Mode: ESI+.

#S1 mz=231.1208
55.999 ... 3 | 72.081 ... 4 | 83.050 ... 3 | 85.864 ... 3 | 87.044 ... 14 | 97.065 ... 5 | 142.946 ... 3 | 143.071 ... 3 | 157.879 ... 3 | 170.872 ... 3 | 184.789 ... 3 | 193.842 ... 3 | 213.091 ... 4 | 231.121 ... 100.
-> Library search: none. No formula scored well. Fragments with one fitting formula: 72.081 C4H10N+. Retention 0.2 min.

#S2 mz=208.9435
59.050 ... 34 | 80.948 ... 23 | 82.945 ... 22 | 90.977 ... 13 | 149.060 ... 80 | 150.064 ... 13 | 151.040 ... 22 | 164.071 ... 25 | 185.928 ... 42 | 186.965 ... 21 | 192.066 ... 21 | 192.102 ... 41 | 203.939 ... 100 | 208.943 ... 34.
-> Likely inorganic or metal-containing ion. Retention 0.3 min.

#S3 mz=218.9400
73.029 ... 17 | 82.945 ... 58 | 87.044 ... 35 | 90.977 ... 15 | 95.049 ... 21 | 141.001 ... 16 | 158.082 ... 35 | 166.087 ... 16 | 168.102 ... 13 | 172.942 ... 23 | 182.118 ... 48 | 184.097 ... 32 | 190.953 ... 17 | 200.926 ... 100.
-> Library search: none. No formula scored well. Retention 0.3 min.

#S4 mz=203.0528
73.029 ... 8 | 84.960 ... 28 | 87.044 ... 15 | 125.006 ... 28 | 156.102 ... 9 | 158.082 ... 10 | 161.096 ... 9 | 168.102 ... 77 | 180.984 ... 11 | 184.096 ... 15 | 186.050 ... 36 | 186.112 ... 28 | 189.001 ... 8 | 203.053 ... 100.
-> Best ion formula, uncertain: C12H11OS+. Retention 0.3 min.

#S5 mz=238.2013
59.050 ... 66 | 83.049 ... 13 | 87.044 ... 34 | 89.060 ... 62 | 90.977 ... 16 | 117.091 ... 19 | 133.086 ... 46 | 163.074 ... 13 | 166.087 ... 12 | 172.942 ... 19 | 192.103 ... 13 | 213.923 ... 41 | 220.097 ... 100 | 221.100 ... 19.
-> Best ion formula, uncertain: C11H28NO4+. The call may need more than this one scan. Retention 0.3 min.

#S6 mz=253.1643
59.050 ... 37 C3H7O+ (loss of C8H18O5) | 71.049 ... 42 C4H7O+ (loss of C7H18O5) | 83.049 ... 100 C5H7O+ (loss of C6H18O5) | 87.044 ... 37 C4H7O2+ (loss of C7H18O4) | 99.044 ... 21 C5H7O2+ (loss of C6H18O4) | 101.060 ... 34 C5H9O2+ (loss of C6H16O4) | 127.076 ... 7 C7H11O2+ (loss of C4H14O4) | 141.091 ... 18 C8H13O2+ (loss of C3H12O4) | 159.102 ... 15 C8H15O3+ (loss of C3H10O3) | 176.107 ... 15 | 192.102 ... 8 | 208.985 ... 29 | 222.113 ... 9 | 234.113 ... 23.
-> C11H25O6+; most likely C11H24O6 as [M+H]+. No structure assigned. Retention 0.3 min.
Candidates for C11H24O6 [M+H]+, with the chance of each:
CC(O)COCC(CO)(CO)COCC(C)O (in silico), p=0.15
not listed, p=0.85

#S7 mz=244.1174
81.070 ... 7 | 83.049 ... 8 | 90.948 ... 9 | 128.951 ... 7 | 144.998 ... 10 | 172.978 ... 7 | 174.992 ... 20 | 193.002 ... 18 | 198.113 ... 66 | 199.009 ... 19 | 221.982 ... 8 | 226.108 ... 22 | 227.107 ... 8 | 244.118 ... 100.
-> Best ion formula, uncertain: C11H18NO5+. Retention 0.4 min.

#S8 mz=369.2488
59.050 ... 29 C3H7O+ | 69.034 ... 6 C4H5O+ | 71.049 ... 32 C4H7O+ | 81.070 ... 9 C6H9+ | 83.049 ... 100 C5H7O+ | 84.052 ... 4 | 85.028 ... 7 C4H5O2+ | 87.044 ... 19 C4H7O2+ | 99.044 ... 6 C5H7O2+ | 101.060 ... 15 C5H9O2+ | 115.076 ... 4 C6H11O2+ | 127.076 ... 37 C7H11O2+ | 129.091 ... 5 C7H13O2+ | 141.091 ... 17 C8H13O2+.
-> Best ion formula, uncertain: C17H37O8+. Retention 0.5 min.
Candidates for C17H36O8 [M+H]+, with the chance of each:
OCCCOCC(COCCCO)(COCCCO)COCCCO, p=0.13
pentaerythritol propoxylate (5/4 PO/OH), CC(O)COCC(COCC(C)O)(COCC(C)O)COCC(C)O, p=0.13
not listed, p=0.74

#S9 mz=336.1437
57.034 ... 4 C3H5O+ | 59.050 ... 4 C3H7O+ | 83.050 ... 7 C5H7O+ | 85.029 ... 4 C4H5O2+ | 85.065 ... 4 C5H9O+ | 87.044 ... 14 C4H7O2+ | 101.060 ... 9 C5H9O2+ | 104.975 ... 3 | 127.075 ... 4 C7H11O2+ | 262.107 ... 14 C14H16NO4+ (loss of C3H6O2) | 336.145 ... 100 C17H22NO6+ precursor.
-> Best ion formula, uncertain: C17H22NO6+. This ion alone may not settle the call. Retention 0.7 min.

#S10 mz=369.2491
59.050 ... 28 C3H7O+ | 69.034 ... 8 C4H5O+ | 71.050 ... 26 C4H7O+ | 81.070 ... 15 C6H9+ | 83.049 ... 100 C5H7O+ | 84.053 ... 6 | 85.065 ... 7 C5H9O+ | 87.044 ... 17 C4H7O2+ | 99.045 ... 4 C5H7O2+ | 101.060 ... 16 C5H9O2+ | 127.075 ... 30 C7H11O2+ | 129.091 ... 13 C7H13O2+ | 141.091 ... 21 C8H13O2+ | 159.101 ... 5 C8H15O3+.
-> Best ion formula, uncertain: C17H37O8+. Retention 0.8 min.
Candidates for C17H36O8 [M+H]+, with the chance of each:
OCCCOCC(COCCCO)(COCCCO)COCCCO, p=0.14
pentaerythritol propoxylate (5/4 PO/OH), CC(O)COCC(COCC(C)O)(COCC(C)O)COCC(C)O, p=0.14
not listed, p=0.72

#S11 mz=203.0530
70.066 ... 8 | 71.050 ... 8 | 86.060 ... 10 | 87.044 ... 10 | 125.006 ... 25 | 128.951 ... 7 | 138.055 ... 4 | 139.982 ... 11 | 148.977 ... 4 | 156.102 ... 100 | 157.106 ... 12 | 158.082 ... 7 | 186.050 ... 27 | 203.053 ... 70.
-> Best ion formula, uncertain: C12H11OS+. Much of the strong signal is not assigned to this ion. Retention 0.8 min.

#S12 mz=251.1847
57.034 ... 11 C3H5O+ (loss of C9H22O4) | 59.050 ... 100 C3H7O+ (loss of C9H20O4) | 83.049 ... 3 | 84.960 ... 4 | 87.044 ... 9 C4H7O2+ (loss of C8H20O3) | 99.081 ... 3 | 101.060 ... 4 C5H9O2+ (loss of C7H18O3) | 115.076 ... 8 C6H11O2+ (loss of C6H16O3) | 117.091 ... 20 C6H13O2+ (loss of C6H14O3) | 195.102 ... 3 | 200.919 ... 4 | 226.955 ... 4 | 228.916 ... 3 | 232.928 ... 4.
-> [M+H]+ of C12H26O5; a weak lead is Tetrapropylene glycol, CC(O)COC(C)COC(C)COC(C)CO or something close to it. Class: Organooxygen compounds. Retention 0.8 min.
Candidates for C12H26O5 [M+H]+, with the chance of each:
Tetrapropylene glycol, CC(O)COC(C)COC(C)COC(C)CO, p=0.31
CC(O)COCC(C)OC(C)COCC(C)O, p=0.07
1-[2-[2-(2-hydroxypropoxy)propoxy]propoxy]propan-2-ol, CC(O)COCC(C)OCC(C)OCC(C)O, p=0.06
3-[3-[3-(3-hydroxypropoxy)propoxy]propoxy]propan-1-ol, OCCCOCCCOCCCOCCCO, p=0.04
not listed, p=0.52

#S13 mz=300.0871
111.894 ... 6 | 113.019 ... 6 | 149.107 ... 7 | 210.055 ... 9 C13H8NO2+ (loss of C3H6O3) | 212.107 ... 24 C14H14NO+ (loss of C2O4) | 220.241 ... 7 | 238.087 ... 52 C15H12NO2+ (loss of CH2O3) | 256.099 ... 11 | 282.076 ... 100 C16H12NO4+ (loss of H2O) | 300.086 ... 57 C16H14NO5+ precursor.
-> C16H14NO5+; most likely C16H13NO5 as [M+H]+. No structure assigned. Retention 1.0 min.

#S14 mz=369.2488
55.055 ... 5 C4H7+ | 57.034 ... 7 C3H5O+ | 59.050 ... 21 C3H7O+ | 71.050 ... 18 C4H7O+ | 81.070 ... 6 C6H9+ | 83.049 ... 100 C5H7O+ | 85.065 ... 8 C5H9O+ | 87.044 ... 22 C4H7O2+ | 99.044 ... 6 C5H7O2+ | 101.060 ... 20 C5H9O2+ | 127.076 ... 32 C7H11O2+ | 128.078 ... 5 | 129.091 ... 5 C7H13O2+ | 141.091 ... 25 C8H13O2+.
-> Best ion formula, uncertain: C17H37O8+. Retention 1.1 min.
Candidates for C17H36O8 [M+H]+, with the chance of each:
OCCCOCC(COCCCO)(COCCCO)COCCCO, p=0.13
pentaerythritol propoxylate (5/4 PO/OH), CC(O)COCC(COCC(C)O)(COCC(C)O)COCC(C)O, p=0.13
not listed, p=0.74

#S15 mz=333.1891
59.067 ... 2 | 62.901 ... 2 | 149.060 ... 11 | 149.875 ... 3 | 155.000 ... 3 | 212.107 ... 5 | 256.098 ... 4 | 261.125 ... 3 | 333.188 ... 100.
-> Best ion formula, uncertain: C14H30NaO7+. This ion alone may not settle the call. Retention 1.4 min.

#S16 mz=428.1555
59.050 ... 10 C3H7O+ | 71.050 ... 8 C4H7O+ | 83.049 ... 24 C5H7O+ | 86.081 ... 5 | 127.075 ... 6 C7H11O2+ | 133.071 ... 5 | 177.078 ... 9 | 178.087 ... 100 C10H12NO2+ | 179.090 ... 7 | 203.015 ... 5 | 210.113 ... 6 C11H16NO3+ | 273.842 ... 5 | 384.167 ... 9 C18H26NO8+ (loss of CO2) | 428.155 ... 9 C19H26NO10+ precursor.
-> Best ion formula, uncertain: C19H26NO10+. Retention 1.5 min.

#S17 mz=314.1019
87.044 ... 8 C4H7O2+ | 89.060 ... 5 | 91.054 ... 18 C7H7+ | 103.039 ... 14 C4H7O3+ | 149.024 ... 8 C8H5O3+ (loss of C9H11NO2) | 149.060 ... 31 C9H9O2+ (loss of C8H7NO3) | 163.073 ... 8 | 238.087 ... 34 C15H12NO2+ (loss of C2H4O3) | 239.090 ... 6 | 270.113 ... 7 C16H16NO3+ (loss of CO2) | 282.075 ... 5 C16H12NO4+ (loss of CH4O) | 296.092 ... 100 C17H14NO4+ (loss of H2O) | 297.095 ... 21 | 314.103 ... 37 C17H16NO5+ precursor.
-> C17H16NO5+; most likely C17H15NO5 as [M+H]+. No structure assigned. Retention 1.5 min.

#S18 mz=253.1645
57.034 ... 14 C3H5O+ (loss of C8H20O5) | 59.050 ... 27 C3H7O+ (loss of C8H18O5) | 69.070 ... 14 C5H9+ (loss of C6H16O6) | 71.050 ... 47 C4H7O+ (loss of C7H18O5) | 83.049 ... 100 C5H7O+ (loss of C6H18O5) | 87.044 ... 63 C4H7O2+ (loss of C7H18O4) | 93.055 ... 17 C3H9O3+ (loss of C8H16O3) | 99.044 ... 14 C5H7O2+ (loss of C6H18O4) | 101.060 ... 40 C5H9O2+ (loss of C6H16O4) | 127.076 ... 13 C7H11O2+ (loss of C4H14O4) | 141.092 ... 14 C8H13O2+ (loss of C3H12O4) | 159.102 ... 15 C8H15O3+ (loss of C3H10O3) | 172.097 ... 58 | 253.165 ... 8 C11H25O6+ precursor.
-> C11H25O6+; most likely C11H24O6 as [M+H]+. No structure assigned. Retention 1.6 min.
Candidates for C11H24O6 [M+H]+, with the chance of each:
CC(O)COCC(CO)(CO)COCC(C)O (in silico), p=0.15
not listed, p=0.85

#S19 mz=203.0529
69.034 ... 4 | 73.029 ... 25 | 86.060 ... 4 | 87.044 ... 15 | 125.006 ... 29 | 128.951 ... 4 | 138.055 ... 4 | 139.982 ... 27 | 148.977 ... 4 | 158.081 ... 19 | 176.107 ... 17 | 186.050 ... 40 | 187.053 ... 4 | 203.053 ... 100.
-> Likely Diphenylsulfoxide, [O-][S+](c1ccccc1)c1ccccc1 or a close isomer (C12H10OS, [M+H]+). Retention 1.7 min.

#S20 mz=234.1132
57.070 ... 7 C4H9+ (loss of C9H7NO3) | 59.050 ... 7 C3H7O+ (loss of C10H9NO2) | 71.049 ... 3 C4H7O+ (loss of C9H9NO2) | 83.050 ... 11 C5H7O+ (loss of C8H9NO2) | 84.960 ... 4 | 87.044 ... 18 C4H7O2+ (loss of C9H9NO) | 88.048 ... 4 | 101.060 ... 9 C5H9O2+ (loss of C8H7NO) | 148.076 ... 21 C9H10NO+ (loss of C4H6O2) | 173.099 ... 3 | 176.071 ... 25 C10H10NO2+ (loss of C3H6O) | 179.107 ... 9 C11H15O2+ (loss of C2HNO) | 202.086 ... 4 C12H12NO2+ (loss of CH4O) | 234.113 ... 100 C13H16NO3+ precursor.
-> Best ion formula, uncertain: C13H16NO3+. Retention 1.8 min.

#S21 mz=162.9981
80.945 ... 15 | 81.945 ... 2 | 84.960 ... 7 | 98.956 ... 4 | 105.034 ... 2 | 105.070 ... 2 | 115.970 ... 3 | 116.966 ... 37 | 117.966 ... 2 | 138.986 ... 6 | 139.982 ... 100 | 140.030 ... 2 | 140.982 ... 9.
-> Likely inorganic or metal-containing ion. Retention 1.9 min.

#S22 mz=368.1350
57.034 ... 8 C3H5O+ | 59.050 ... 33 C3H7O+ | 71.050 ... 24 C4H7O+ | 81.070 ... 16 C6H9+ | 83.049 ... 100 C5H7O+ | 87.044 ... 21 C4H7O2+ | 101.060 ... 21 C5H9O2+ | 127.076 ... 48 C7H11O2+ | 141.091 ... 22 C8H13O2+ | 176.107 ... 17 C11H14NO+ (loss of C6H8O7) | 222.114 ... 21 C12H16NO3+ (loss of C5H6O5) | 292.118 ... 14 C15H18NO5+ (loss of C2H4O3) | 324.145 ... 34 C16H22NO6+ (loss of CO2) | 368.134 ... 14 C17H22NO8+ precursor.
-> C17H22NO8+; most likely C17H21NO8 as [M+H]+. No structure assigned. This scan alone may not settle the call. Retention 1.9 min.

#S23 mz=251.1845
57.034 ... 4 C3H5O+ (loss of C9H22O4) | 59.050 ... 15 C3H7O+ (loss of C9H20O4) | 71.049 ... 22 C4H7O+ (loss of C8H20O4) | 83.049 ... 61 C5H7O+ (loss of C7H20O4) | 84.053 ... 4 | 87.044 ... 69 C4H7O2+ (loss of C8H20O3) | 99.044 ... 6 C5H7O2+ (loss of C7H20O3) | 101.060 ... 33 C5H9O2+ (loss of C7H18O3) | 141.091 ... 8 | 158.081 ... 5 | 159.102 ... 9 | 172.097 ... 100 | 177.112 ... 3 | 186.112 ... 27.
-> Best ion formula, uncertain: C12H27O5+. This scan alone may not settle the call. Retention 2.0 min.
Candidates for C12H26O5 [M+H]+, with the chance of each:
Tetrapropylene glycol, CC(O)COC(C)COC(C)COC(C)CO, p=0.26
CC(O)COCC(C)OC(C)COCC(C)O, p=0.03
3-[3-[3-(3-hydroxypropoxy)propoxy]propoxy]propan-1-ol, OCCCOCCCOCCCOCCCO, p=0.03
not listed, p=0.68

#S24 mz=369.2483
59.050 ... 20 C3H7O+ | 69.034 ... 17 C4H5O+ | 71.050 ... 32 C4H7O+ | 83.049 ... 100 C5H7O+ | 87.044 ... 28 C4H7O2+ | 101.060 ... 20 C5H9O2+ | 124.087 ... 33 | 127.076 ... 29 C7H11O2+ | 138.091 ... 35 | 141.092 ... 16 C8H13O2+ | 154.086 ... 22 | 165.055 ... 28 C9H9O3+ | 278.102 ... 33 | 324.145 ... 38.
-> Best ion formula, uncertain: C17H37O8+. Retention 2.1 min.
Candidates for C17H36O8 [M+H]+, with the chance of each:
OCCCOCC(COCCCO)(COCCCO)COCCCO, p=0.13
pentaerythritol propoxylate (5/4 PO/OH), CC(O)COCC(COCC(C)O)(COCC(C)O)COCC(C)O, p=0.13
not listed, p=0.74

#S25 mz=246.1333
57.034 ... 3 | 69.891 ... 2 | 84.960 ... 2 | 87.044 ... 89 C4H7O2+ (loss of C7H13NO3) | 97.101 ... 4 C7H13+ (loss of C4H7NO5) | 101.060 ... 57 C5H9O2+ (loss of C6H11NO3) | 102.063 ... 4 | 124.087 ... 100 | 130.087 ... 3 | 153.091 ... 2 | 172.097 ... 54 C8H14NO3+ (loss of C3H6O2) | 173.101 ... 5 | 186.113 ... 27 C9H16NO3+ (loss of C2H4O2) | 215.978 ... 2.
-> C11H20NO5+; most likely C11H19NO5 as [M+H]+. No structure assigned. Class: Carboxylic acids and derivatives. Retention 2.2 min.
Candidates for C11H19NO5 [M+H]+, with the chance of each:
CCC(=O)OCCN(CCOC(C)=O)C(C)=O (in silico), p=0.14
CCC(=O)N(CCOC(C)=O)CCOC(C)=O (in silico), p=0.05
not listed, p=0.81

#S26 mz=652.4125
87.044 ... 23 C4H7O2+ | 89.060 ... 100 C4H9O2+ (piece *CCOCCO) | 100.132 ... 5 | 133.086 ... 61 C6H13O3+ (piece *CCOCCOCCO) | 177.113 ... 10 C8H17O4+ (piece *CCOCCOCCOCCO).
-> Likely HO-PEG14-OH, OCCOCCOCCOCCOCCOCCOCCOCCOCCOCCOCCOCCOCCOCCO (C28H58O15, [M+NH4]+). Class: Organooxygen compounds. Retention 2.2 min.
Candidates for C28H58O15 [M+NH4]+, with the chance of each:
HO-PEG14-OH, OCCOCCOCCOCCOCCOCCOCCOCCOCCOCCOCCOCCOCCOCCO, p=0.86
not listed, p=0.14

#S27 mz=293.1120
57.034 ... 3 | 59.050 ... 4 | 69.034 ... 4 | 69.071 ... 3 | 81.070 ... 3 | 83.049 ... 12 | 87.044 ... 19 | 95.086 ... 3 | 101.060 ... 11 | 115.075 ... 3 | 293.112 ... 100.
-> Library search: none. Ranked ion formulas (unconfirmed): C14H17N2O5+ (score 0.23, explains 100%). Fragments with one fitting formula: 95.086 C7H11+, 87.044 C4H7O2+, 81.070 C6H9+, 69.071 C5H9+, 59.050 C3H7O+, 57.034 C3H5O+. Retention 2.2 min.

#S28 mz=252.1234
57.034 ... 9 C3H5O+ (loss of C10H13NO3) | 59.050 ... 74 C3H7O+ (loss of C10H11NO3) | 71.049 ... 33 C4H7O+ (loss of C9H11NO3) | 83.049 ... 64 C5H7O+ (loss of C8H11NO3) | 87.044 ... 14 C4H7O2+ (loss of C9H11NO2) | 101.060 ... 33 C5H9O2+ (loss of C8H9NO2) | 117.091 ... 13 C6H13O2+ (loss of C7H5NO2) | 141.091 ... 11 C8H13O2+ (loss of C5H5NO2) | 174.092 ... 15 C11H12NO+ (loss of C2H6O3) | 176.107 ... 62 C11H14NO+ (loss of C2H4O3) | 177.111 ... 10 | 178.087 ... 34 C10H12NO2+ (loss of C3H6O2) | 208.134 ... 16 C12H18NO2+ (loss of CO2) | 252.123 ... 100 C13H18NO4+ precursor.
-> C13H18NO4+; most likely C13H17NO4 as [M+H]+. No structure assigned. Retention 2.2 min.

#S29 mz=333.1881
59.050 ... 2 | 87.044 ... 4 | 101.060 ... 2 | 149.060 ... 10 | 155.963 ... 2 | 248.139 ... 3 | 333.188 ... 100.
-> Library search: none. No formula scored well. Fragments with one fitting formula: 87.044 C4H7O2+, 59.050 C3H7O+. Retention 2.4 min.

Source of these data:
Source: Homo sapiens
Instrument: Q Exactive
Extract: ethanol-water (9:1)
Method: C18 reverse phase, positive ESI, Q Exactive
Run type: standard
